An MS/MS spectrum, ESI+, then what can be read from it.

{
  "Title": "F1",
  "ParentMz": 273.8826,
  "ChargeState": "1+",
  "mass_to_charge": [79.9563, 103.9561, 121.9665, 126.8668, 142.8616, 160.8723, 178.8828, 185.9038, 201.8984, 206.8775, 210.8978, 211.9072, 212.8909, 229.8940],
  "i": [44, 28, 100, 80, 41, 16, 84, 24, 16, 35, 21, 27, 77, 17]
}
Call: Reads as inorganic or metal-containing ion. RT = 35 s

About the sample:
Acquired on: Q Exactive
Study design: Benchmarking of a chelomics approach (post-column metal infusion to detect metal-binding compounds) against native metabolomics. Tested on E. coli Nissle culture extracts with domoic acid and on purified siderophore and domoic acid standards.
Run type: standard
Material: domoic acid standard
Title: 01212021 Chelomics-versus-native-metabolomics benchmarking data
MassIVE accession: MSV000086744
